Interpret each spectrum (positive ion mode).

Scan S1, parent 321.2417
{"ms2": [[81.0700, 340, "C6H9+"], [95.0855, 419, "C7H11+"], [99.0440, 183, "C5H7O2+"], [107.0855, 205, "C8H11+"], [109.1012, 257, "C8H13+"], [119.0855, 159, "C9H11+"], [121.1011, 547, "C9H13+"], [135.1167, 291, "C10H15+"], [139.0753, 179, "C8H11O2+"], [189.1639, 224, "C14H21+"], [191.1794, 999, "C14H23+"], [229.1952, 230, "C17H25+ loss of C3H8O3"], [285.2209, 151, "C20H29O+ loss of 2 H2O"], [303.2311, 540, "C20H31O2+ loss of H2O"]]}
What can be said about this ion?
C20H33O3+; most likely C20H32O3 as [M+H]+. No structure assigned. RT = 312 s

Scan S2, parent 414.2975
{"ms2": [[81.0701, 8, "C6H9+"], [90.9767, 10], [93.0698, 8, "C7H9+"], [95.0856, 7, "C7H11+"], [109.1012, 7, "C8H13+"], [414.3003, 999, "precursor"]]}
Annotation?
The ion is C24H41NNaO3+. Class: Steroids and steroid derivatives. Another ion of the same compound would help confirm this. RT = 313 s

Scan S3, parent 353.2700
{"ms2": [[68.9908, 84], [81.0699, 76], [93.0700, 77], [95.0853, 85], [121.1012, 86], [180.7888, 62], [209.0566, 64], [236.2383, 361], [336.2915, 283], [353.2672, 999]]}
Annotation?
Small ions: 121.1012 C9H13+, 95.0853 C7H11+, 93.0700 C7H9+, 81.0699 C6H9+. RT = 314 s

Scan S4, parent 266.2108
{"ms2": [[62.9820, 55], [67.0546, 119, "C5H7+"], [79.0542, 45, "C6H7+"], [81.0335, 51, "C5H5O+"], [81.0699, 124, "C6H9+"], [91.0544, 55, "C7H7+"], [93.0699, 162, "C7H9+"], [95.0854, 53, "C7H11+"], [107.0857, 42, "C8H11+"], [121.1012, 44, "C9H13+"], [129.9872, 131], [157.1002, 73], [193.1223, 208, "C12H17O2+ loss of C4H11N"], [266.2110, 999, "precursor"]]}
What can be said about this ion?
C16H28NO2+; most likely C16H27NO2 as [M+H]+. No structure assigned. RT = 316 s

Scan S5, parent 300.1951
{"ms2": [[81.0700, 105, "C6H9+"], [89.0596, 324], [91.0543, 63, "C7H7+"], [95.0854, 78, "C7H11+"], [97.1009, 96, "C7H13+"], [133.0858, 80], [206.1183, 71, "C12H16NO2+ loss of C7H10"], [236.9214, 68], [257.1429, 79], [258.1487, 91, "C16H20NO2+ loss of C3H6"], [259.1698, 65, "C17H23O2+ loss of C2H3N"], [279.9648, 70], [282.1856, 72, "C19H24NO+ loss of H2O"], [300.1952, 999, "precursor"]]}
What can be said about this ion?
C19H26NO2+; most likely C19H25NO2 as [M+H]+. No structure assigned. RT = 321 s

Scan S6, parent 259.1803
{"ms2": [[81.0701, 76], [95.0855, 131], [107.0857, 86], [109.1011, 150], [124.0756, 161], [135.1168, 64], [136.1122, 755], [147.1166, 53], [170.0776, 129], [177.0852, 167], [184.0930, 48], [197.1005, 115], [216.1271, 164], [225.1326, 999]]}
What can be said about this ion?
Small ions: 147.1166 C11H15+, 136.1122 C9H14N+, 135.1168 C10H15+, 124.0756 C7H10NO+, 109.1011 C8H13+, 107.0857 C8H11+, 95.0855 C7H11+, 81.0701 C6H9+. RT = 322 s

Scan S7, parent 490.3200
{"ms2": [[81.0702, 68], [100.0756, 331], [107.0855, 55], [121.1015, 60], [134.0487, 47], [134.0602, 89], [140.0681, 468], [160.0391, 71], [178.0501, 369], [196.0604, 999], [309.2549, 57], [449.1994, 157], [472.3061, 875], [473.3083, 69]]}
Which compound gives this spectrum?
Small ions: 121.1015 C9H13+, 107.0855 C8H11+, 100.0756 C5H10NO+, 81.0702 C6H9+. RT = 323 s

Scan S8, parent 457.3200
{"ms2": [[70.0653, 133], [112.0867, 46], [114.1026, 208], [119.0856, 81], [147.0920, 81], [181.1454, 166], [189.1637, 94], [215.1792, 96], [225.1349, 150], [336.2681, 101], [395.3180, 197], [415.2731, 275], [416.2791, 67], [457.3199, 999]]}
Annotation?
Losses from the precursor: C3H6 to 415.2731. Small ions: 147.0920 C9H11N2+, 119.0856 C9H11+, 114.1026 C5H12N3+, 112.0867 C5H10N3+, 70.0653 C4H8N+. Commonly read as 70.0653 (proline immonium), though other structures fit. RT = 324 s

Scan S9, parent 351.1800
{"ms2": [[67.0547, 104, "C5H7+"], [81.0702, 75, "C6H9+"], [90.9768, 935], [93.0702, 71, "C7H9+"], [95.0855, 86, "C7H11+"], [121.1014, 105, "C9H13+"], [135.1169, 74, "C10H15+"], [143.0858, 72, "C11H11+"], [197.0808, 999, "C10H13O4+"], [220.9355, 85], [235.0968, 125, "C13H15O4+"], [250.9398, 82], [282.9041, 74], [333.1701, 267, "C19H25O5+ loss of H2O"]]}
Which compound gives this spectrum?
Best ion formula, uncertain: C19H27O6+. RT = 325 s

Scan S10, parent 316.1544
{"ms2": [[71.0495, 505, "C4H7O+"], [81.0701, 104, "C6H9+"], [95.0855, 161, "C7H11+"], [107.0851, 37], [109.1014, 37], [123.1173, 45, "C9H15+"], [149.0601, 135, "C9H9O2+"], [221.1174, 31], [228.1032, 217], [246.1123, 635, "C14H16NO3+ loss of C4H6O"], [247.1165, 33], [256.2633, 999], [279.2322, 33], [316.1555, 322, "precursor"]]}
Annotation?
C18H22NO4+; most likely C18H21NO4 as [M+H]+. No structure assigned. RT = 329 s

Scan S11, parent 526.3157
{"ms2": [[81.0701, 247, "C6H9+"], [95.0855, 287, "C7H11+"], [107.0855, 256, "C8H11+"], [121.1013, 253, "C9H13+"], [147.1168, 557, "C11H15+"], [159.1171, 267, "C12H15+"], [161.1323, 424, "C12H17+"], [215.1803, 406, "C16H23+"], [309.2570, 953, "C23H33+"], [319.2420, 314, "C24H31+"], [327.2684, 945, "C23H35O+"], [337.2526, 592, "C24H33O+"], [355.2637, 999, "C24H35O2+"], [373.2737, 345, "C24H37O3+"]]}
Annotation?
C31H44NO6+; most likely C31H45NO7 as [M+H-H2O]+. No structure assigned. This scan alone may not settle the call. RT = 330 s.
Chance of each structure for C31H45NO7 [M+H-H2O]+: CC(CCC(=O)Nc1ccc(O)c(C(=O)O)c1)C1CCC2C3C(O)CC4CC(O)CCC4(C)C3CC(O)C12C (in silico), p=0.14; something else, p=0.86

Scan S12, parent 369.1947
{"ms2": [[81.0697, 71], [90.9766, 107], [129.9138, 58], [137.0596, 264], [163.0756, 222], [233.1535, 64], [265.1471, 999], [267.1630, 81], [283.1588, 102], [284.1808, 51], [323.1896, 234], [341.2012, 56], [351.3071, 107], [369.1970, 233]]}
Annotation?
Losses from the precursor: CH2O2 to 323.1896. Ranked ion formulas (unconfirmed): C17H29N4O3S+ (score 0.64, explains 75%); C16H35O5P2+ (score 0.20, explains 75%); C16H33O7S+ (score 0.15, explains 71%). If right, neutral C17H28N4O3S, [M+H]+. If C17H29N4O3S+: fragment formulas: 341.2012 C16H29N4O2S+, 323.1896 C16H27N4OS+, 283.1588 C13H23N4OS+, 267.1630 C13H23N4S+, 265.1471 C13H21N4S+, 233.1535 C15H21O2+, 163.0756 C10H11O2+, 137.0596 C8H9O2+, 81.0697 C6H9+. RT = 332 s

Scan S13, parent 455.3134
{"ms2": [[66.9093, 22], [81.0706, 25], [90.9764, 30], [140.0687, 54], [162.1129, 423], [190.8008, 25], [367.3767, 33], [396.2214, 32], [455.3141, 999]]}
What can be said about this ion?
Small ions: 162.1129 C7H16NO3+, 81.0706 C6H9+. RT = 333 s

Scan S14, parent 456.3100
{"ms2": [[65.0535, 31], [81.0707, 35, "C6H9+"], [107.0858, 43, "C8H11+"], [119.0853, 45, "C9H11+"], [123.0799, 49, "C8H11O+"], [140.0683, 50], [456.3100, 999, "precursor"]]}
Which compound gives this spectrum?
Best ion formula, uncertain: C28H42NO4+. RT = 335 s

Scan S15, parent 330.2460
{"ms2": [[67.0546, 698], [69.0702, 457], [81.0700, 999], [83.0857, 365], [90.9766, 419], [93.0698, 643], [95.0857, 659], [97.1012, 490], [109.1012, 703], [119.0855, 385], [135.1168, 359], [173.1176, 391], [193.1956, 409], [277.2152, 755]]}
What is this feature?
Small ions: 119.0855 C9H11+, 109.1012 C8H13+, 97.1012 C7H13+, 95.0857 C7H11+, 93.0698 C7H9+, 83.0857 C6H11+, 81.0700 C6H9+, 69.0702 C5H9+, 67.0546 C5H7+. Ranked ion formulas (unconfirmed): C18H36NO2S+ (score 0.39, explains 80%). RT = 337 s

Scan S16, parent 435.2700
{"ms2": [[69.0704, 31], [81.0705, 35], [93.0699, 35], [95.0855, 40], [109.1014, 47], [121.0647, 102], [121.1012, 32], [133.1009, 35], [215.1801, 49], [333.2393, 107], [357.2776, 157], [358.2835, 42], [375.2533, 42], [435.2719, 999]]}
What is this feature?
Small ions: 133.1009 C10H13+, 121.1012 C9H13+, 121.0647 C8H9O+, 109.1014 C8H13+, 95.0855 C7H11+, 93.0699 C7H9+, 81.0705 C6H9+, 69.0704 C5H9+. RT = 341 s

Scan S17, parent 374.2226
{"ms2": [[90.9768, 144], [120.0807, 285, "C8H10N+"], [130.0652, 529, "C9H8N+"], [131.0685, 42], [132.0809, 265, "C9H10N+"], [213.1627, 36], [245.1644, 384, "C15H21N2O+"], [249.1386, 999, "C17H17N2+"], [250.1417, 138], [257.1643, 27], [334.1407, 229], [337.2538, 31], [355.2630, 94], [356.2659, 35]]}
What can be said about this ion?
Best ion formula, uncertain: C24H28N3O+. RT = 345 s

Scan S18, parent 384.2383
{"ms2": [[81.0702, 135, "C6H9+"], [83.0857, 55, "C6H11+"], [95.0856, 61, "C7H11+"], [107.0853, 58, "C8H11+"], [109.1020, 94, "C8H13+"], [121.1011, 47, "C9H13+"], [123.0441, 999, "C7H7O2+"], [133.1012, 55, "C10H13+"], [135.1167, 50, "C10H15+"], [147.1168, 44, "C11H15+"], [149.0598, 570, "C9H9O2+"], [163.0759, 192, "C10H11O2+"], [247.1688, 302, "C16H23O2+"], [307.1904, 125, "C18H27O4+ loss of C2H7NO2"]]}
Which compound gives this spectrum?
Best ion formula, uncertain: C20H34NO6+. RT = 346 s

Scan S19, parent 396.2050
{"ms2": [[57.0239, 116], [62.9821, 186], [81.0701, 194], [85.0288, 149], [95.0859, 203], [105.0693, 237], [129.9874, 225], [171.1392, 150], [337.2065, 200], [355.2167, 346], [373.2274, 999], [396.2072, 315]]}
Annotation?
Small ions: 105.0693 C8H9+, 95.0859 C7H11+, 85.0288 C4H5O2+, 81.0701 C6H9+. RT = 346 s

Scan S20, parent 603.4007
{"ms2": [[89.0598, 104], [121.1010, 100, "C9H13+"], [140.0679, 150], [145.1011, 373, "C11H13+"], [159.1164, 433, "C12H15+"], [194.9350, 111], [213.1639, 106, "C16H21+"], [253.1952, 228, "C19H25+"], [262.9220, 130], [278.1389, 368, "C15H20NO4+"], [379.3008, 416, "C27H39O+"], [532.3433, 999, "C34H46NO4+ loss of H9NO3"], [533.3458, 230], [550.3495, 296]]}
Which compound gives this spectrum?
Best ion formula, uncertain: C34H55N2O7+. RT = 352 s

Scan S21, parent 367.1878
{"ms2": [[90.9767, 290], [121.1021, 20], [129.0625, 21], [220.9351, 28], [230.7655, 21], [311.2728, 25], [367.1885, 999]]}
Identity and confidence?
The ion is C21H28NaO4+. Another ion of the same compound would help confirm this. RT = 361 s

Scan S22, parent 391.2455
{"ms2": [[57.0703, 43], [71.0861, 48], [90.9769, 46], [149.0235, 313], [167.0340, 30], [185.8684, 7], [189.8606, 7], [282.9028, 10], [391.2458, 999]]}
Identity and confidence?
Small ions: 71.0861 C5H11+, 57.0703 C4H9+. Ranked ion formulas (unconfirmed): C21H36NaO5+ (score 0.09, explains 65%). RT = 363 s

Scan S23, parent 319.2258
{"ms2": [[81.0700, 35], [83.0855, 43, "C6H11+"], [87.0970, 26], [90.9765, 37], [95.0861, 31], [121.9867, 27], [123.0440, 556, "C7H7O2+"], [145.0649, 147, "C10H9O+"], [163.0755, 999, "C10H11O2+"], [166.9193, 30], [215.0688, 28], [319.2251, 160, "precursor"]]}
Annotation?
Best ion formula, uncertain: C20H31O3+. RT = 363 s

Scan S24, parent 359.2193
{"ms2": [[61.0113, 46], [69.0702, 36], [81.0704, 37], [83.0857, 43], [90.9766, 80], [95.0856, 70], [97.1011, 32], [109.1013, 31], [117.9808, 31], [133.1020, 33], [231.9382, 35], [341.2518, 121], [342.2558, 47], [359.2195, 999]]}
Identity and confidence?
Best ion formula, uncertain: C20H32NaO4+. RT = 365 s

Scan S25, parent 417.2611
{"ms2": [[90.9767, 13], [125.0211, 35, "C4H6NaO3+"], [129.8435, 8], [161.0327, 7], [207.1717, 7, "C12H24NaO+"], [315.2296, 135, "C19H32NaO2+"], [339.2284, 12, "C21H32NaO2+ loss of C2H6O3"], [349.2348, 95, "C19H34NaO4+ loss of C4H4O"], [357.2407, 17, "C21H34NaO3+ loss of C2H4O2"], [384.1154, 8], [384.9023, 8], [395.4588, 9], [417.2616, 999, "precursor"]]}
Annotation?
C23H38NaO5+; most likely C23H38O5 as [M+Na]+. No structure assigned. RT = 367 s

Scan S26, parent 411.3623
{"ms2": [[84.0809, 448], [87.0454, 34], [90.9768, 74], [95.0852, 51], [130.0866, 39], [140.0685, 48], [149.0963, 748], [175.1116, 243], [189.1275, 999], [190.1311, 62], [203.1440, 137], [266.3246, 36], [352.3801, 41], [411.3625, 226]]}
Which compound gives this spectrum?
Small ions: 149.0963 C10H13O+, 95.0852 C7H11+, 84.0809 C5H10N+. Commonly read as 84.0809 (lysine or pipecolate immonium), though other structures fit. RT = 372 s

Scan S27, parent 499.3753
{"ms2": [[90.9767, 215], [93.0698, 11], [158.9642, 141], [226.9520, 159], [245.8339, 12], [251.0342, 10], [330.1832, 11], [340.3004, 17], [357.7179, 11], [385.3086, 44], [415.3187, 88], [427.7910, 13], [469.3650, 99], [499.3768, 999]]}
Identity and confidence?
Losses from the precursor: CH2O to 469.3650. Small ions: 93.0698 C7H9+. RT = 374 s

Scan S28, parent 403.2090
{"ms2": [[72.0810, 40], [90.9767, 47], [133.0028, 39], [133.1006, 37, "C10H13+"], [134.1764, 37], [137.0598, 331, "C8H9O2+"], [159.0426, 41, "C8H8NaO2+"], [161.9564, 46], [163.0756, 248, "C10H11O2+"], [283.1658, 47, "C17H24NaO2+"], [343.1890, 56, "C19H28NaO4+ loss of C2H4O2"], [385.1653, 428], [386.3450, 47], [403.2090, 999, "precursor"]]}
Annotation?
Best ion formula, uncertain: C21H32NaO6+. RT = 375 s.
Chance of each structure for C21H32O6 [M+Na]+: Diacetoxy-6-gingerdiol, CCCCCC(CC(CCc1ccc(O)c(OC)c1)OC(C)=O)OC(C)=O, p=0.39; CCCC(=O)OC(CCc1ccc(O)c(OC)c1)CC(CCC)OC(C)=O (in silico), p=0.03; something else, p=0.58

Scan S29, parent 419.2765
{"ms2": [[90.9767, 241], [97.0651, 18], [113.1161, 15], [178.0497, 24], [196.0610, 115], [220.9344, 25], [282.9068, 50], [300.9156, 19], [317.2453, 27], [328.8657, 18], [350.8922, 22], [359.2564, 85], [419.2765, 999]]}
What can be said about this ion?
Losses from the precursor: C2H4O2 to 359.2564. Small ions: 97.0651 C6H9O+. RT = 376 s

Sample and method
Organism: Homo sapiens
Acquired on: Q Exactive
Preparation in this study: Stool (about 30 mg) extracted; C18 reversed-phase LC-MS/MS, positive mode, Q Exactive; 5 µL injection.
Clinical group: inflammatory bowel disease
Material: feces
Method: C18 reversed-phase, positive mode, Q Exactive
Data set: SEED - Hyperbaric
MassIVE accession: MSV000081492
